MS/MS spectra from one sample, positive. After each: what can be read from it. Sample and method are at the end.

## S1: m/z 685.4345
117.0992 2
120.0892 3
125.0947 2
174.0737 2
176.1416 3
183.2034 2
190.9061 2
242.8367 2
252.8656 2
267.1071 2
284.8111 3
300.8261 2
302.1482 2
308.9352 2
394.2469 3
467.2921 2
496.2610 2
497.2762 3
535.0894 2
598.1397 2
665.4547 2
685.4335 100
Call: Composition C42H63NaO4P+; not identified further. This ion alone may not settle the call. Elutes at 577 s.

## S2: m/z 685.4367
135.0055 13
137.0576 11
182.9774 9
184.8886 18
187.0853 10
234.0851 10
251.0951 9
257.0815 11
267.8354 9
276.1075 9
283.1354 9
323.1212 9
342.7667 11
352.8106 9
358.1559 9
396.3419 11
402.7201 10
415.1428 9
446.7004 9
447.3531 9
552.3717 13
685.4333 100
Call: Composition C42H63NaO4P+; not identified further. This ion alone may not settle the call. Elutes at 572 s.

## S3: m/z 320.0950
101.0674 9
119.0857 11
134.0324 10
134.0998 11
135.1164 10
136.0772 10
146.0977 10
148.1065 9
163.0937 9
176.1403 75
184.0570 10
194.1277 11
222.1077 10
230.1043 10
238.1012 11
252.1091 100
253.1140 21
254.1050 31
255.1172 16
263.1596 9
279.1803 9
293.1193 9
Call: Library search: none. Formula: undetermined. Low-mass fragments fit 135.1164 C10H15+, 119.0857 C9H11+. Elutes at 630 s.

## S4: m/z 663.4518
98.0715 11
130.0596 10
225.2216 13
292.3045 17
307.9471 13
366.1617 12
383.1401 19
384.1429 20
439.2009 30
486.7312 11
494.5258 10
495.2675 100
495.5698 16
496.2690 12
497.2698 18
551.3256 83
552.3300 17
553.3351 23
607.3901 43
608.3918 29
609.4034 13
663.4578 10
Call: [M+H]+ of C42H63O4P; a weak lead is Tris(2,4-di-tert-butylphenyl)phosphate, CC(C)(C)c1ccc(OP(=O)(Oc2ccc(C(C)(C)C)cc2C(C)(C)C)Oc2ccc(C(C)(C)C)cc2C(C)(C)C)c(C(C)(C)C)c1 or something close to it. Estimated probability 0.58. Elutes at 574 s.
Structure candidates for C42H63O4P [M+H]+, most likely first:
- Tris(2,4-di-tert-butylphenyl)phosphate, CC(C)(C)c1ccc(OP(=O)(Oc2ccc(C(C)(C)C)cc2C(C)(C)C)Oc2ccc(C(C)(C)C)cc2C(C)(C)C)c(C(C)(C)C)c1: 43%
- tris(2,6-ditert-butylphenyl) phosphate, CC(C)(C)c1cccc(C(C)(C)C)c1OP(=O)(Oc1c(C(C)(C)C)cccc1C(C)(C)C)Oc1c(C(C)(C)C)cccc1C(C)(C)C: 6%
- none of these: 51%
Annotated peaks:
- 225.2216 C15H29O+
- 383.1401 C22H24O4P+
- 439.2009 C26H32O4P+
- 495.2675 C30H40O4P+
- 551.3256 C34H48O4P+
- 607.3901 C38H56O4P+
- 609.4034 C38H58O4P+
- 663.4578 C42H64O4P+ (precursor)

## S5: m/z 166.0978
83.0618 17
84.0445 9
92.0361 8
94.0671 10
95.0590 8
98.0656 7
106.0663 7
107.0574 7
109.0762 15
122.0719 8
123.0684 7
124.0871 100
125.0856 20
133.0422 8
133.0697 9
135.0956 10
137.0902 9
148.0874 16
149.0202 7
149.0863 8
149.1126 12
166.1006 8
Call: Ion C8H12N3O+, likely [M+H]+ of C8H11N3O; structure open. Estimated probability 0.82. Elutes at 570 s.
Structure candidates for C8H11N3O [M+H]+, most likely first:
- CC(=O)Nc1cc(C)cc(N)n1 (in silico): 5%
- CC(=O)Nc1ccc(C)c(N)n1 (in silico): 3%
- CC(=O)Nc1nc(N)ccc1C (in silico): 3%
- none of these: 89%
Annotated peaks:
- 84.0445 C4H6NO+
- 95.0590 C5H7N2+
- 109.0762 C6H9N2+
- 122.0719 C6H8N3+
- 124.0871 C6H10N3+
- 148.0874 C8H10N3+

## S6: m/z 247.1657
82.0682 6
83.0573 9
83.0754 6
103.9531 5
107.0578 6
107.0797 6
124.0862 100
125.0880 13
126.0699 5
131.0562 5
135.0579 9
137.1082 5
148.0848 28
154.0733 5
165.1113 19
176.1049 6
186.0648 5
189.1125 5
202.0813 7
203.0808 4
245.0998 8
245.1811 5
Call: Best ion formula, uncertain: C11H23N2O4+. Much of the strong signal is not assigned to this ion. Elutes at 596 s.

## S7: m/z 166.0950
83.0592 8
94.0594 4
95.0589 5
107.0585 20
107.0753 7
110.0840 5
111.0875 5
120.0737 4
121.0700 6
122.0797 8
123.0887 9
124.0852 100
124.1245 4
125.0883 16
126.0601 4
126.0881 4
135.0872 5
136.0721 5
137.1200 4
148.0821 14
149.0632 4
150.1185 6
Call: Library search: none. Formula: undetermined. Mass differences fit C2H2O to 124.0852. Low-mass fragments fit 122.0797 C4H12NO3+. Elutes at 634 s.

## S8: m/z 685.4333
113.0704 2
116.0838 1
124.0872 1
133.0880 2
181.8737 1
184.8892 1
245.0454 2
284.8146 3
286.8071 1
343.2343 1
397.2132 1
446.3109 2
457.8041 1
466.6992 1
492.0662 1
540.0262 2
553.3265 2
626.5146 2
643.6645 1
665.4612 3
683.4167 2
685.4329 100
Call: Composition C42H63NaO4P+; not identified further. This ion alone may not settle the call. Elutes at 578 s.

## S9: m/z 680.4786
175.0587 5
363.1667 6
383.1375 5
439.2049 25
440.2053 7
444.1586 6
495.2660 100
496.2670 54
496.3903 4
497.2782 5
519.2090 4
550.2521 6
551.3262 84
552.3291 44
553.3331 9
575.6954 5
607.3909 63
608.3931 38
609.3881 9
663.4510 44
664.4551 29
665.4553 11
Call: [M+NH4]+ of C42H63O4P, probably Tris(2,4-di-tert-butylphenyl)phosphate, CC(C)(C)c1ccc(OP(=O)(Oc2ccc(C(C)(C)C)cc2C(C)(C)C)Oc2ccc(C(C)(C)C)cc2C(C)(C)C)c(C(C)(C)C)c1. Class: Organic phosphoric acids and derivatives. Estimated probability 0.79. Elutes at 582 s.
Structure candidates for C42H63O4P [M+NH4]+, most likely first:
- Tris(2,4-di-tert-butylphenyl)phosphate, CC(C)(C)c1ccc(OP(=O)(Oc2ccc(C(C)(C)C)cc2C(C)(C)C)Oc2ccc(C(C)(C)C)cc2C(C)(C)C)c(C(C)(C)C)c1: 79%
- none of these: 21%
Annotated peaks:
- 383.1375 C22H24O4P+
- 439.2049 C26H32O4P+
- 495.2660 C30H40O4P+
- 497.2782 C30H42O4P+
- 551.3262 C34H48O4P+
- 607.3909 C38H56O4P+
- 663.4510 C42H64O4P+

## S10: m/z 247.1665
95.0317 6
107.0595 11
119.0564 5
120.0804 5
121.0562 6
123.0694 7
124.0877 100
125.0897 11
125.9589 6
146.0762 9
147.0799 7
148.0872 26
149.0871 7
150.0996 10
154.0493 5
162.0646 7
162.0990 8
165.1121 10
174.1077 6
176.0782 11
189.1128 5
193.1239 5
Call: Best ion formula, uncertain: C12H19N6+. This scan alone may not settle the call. Estimated probability 0.88. Elutes at 564 s.
Annotated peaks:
- 107.0595 C6H7N2+
- 120.0804 C8H10N+
- 124.0877 C6H10N3+
- 148.0872 C8H10N3+
- 165.1121 C8H13N4+
- 189.1128 C10H13N4+

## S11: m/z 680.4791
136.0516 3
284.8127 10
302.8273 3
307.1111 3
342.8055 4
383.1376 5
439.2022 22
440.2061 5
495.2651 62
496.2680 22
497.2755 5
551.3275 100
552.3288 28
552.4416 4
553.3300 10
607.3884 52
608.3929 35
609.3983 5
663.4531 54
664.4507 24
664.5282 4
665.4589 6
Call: Best ion formula, uncertain: C42H67NO4P+. Estimated probability 0.86. Elutes at 580 s.
Annotated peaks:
- 383.1376 C22H24O4P+
- 439.2022 C26H32O4P+
- 495.2651 C30H40O4P+
- 551.3275 C34H48O4P+
- 607.3884 C38H56O4P+
- 663.4531 C42H64O4P+
- 664.4507 C41H63NO4P+

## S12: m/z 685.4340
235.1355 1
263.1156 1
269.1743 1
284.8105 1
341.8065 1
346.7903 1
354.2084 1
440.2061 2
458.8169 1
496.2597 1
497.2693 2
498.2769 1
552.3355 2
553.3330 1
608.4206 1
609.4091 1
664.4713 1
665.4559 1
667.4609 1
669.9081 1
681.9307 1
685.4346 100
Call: Best ion formula, uncertain: C42H63NaO4P+. This ion alone may not settle the call. Elutes at 581 s.

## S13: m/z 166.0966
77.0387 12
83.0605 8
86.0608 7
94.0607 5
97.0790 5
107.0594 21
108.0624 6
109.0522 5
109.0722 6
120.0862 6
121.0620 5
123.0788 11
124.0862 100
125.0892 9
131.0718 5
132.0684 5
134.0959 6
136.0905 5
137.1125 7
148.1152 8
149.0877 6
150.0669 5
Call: Best ion formula, uncertain: C8H12N3O+. Estimated probability 0.61. Elutes at 601 s.
Structure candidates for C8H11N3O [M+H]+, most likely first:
- CC(=O)Nc1nc(N)ccc1C (in silico): 5%
- CC(=O)Nc1ccc(C)c(N)n1 (in silico): 5%
- CC(=O)Nc1cc(C)cc(N)n1 (in silico): 3%
- none of these: 87%
Annotated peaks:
- 77.0387 C6H5+
- 83.0605 C4H7N2+
- 86.0608 C4H8NO+
- 107.0594 C6H7N2+
- 124.0862 C6H10N3+
- 150.0669 C7H8N3O+

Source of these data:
Instrument: maXis
Sample metadata: blank or medium control
Material: stool
Method: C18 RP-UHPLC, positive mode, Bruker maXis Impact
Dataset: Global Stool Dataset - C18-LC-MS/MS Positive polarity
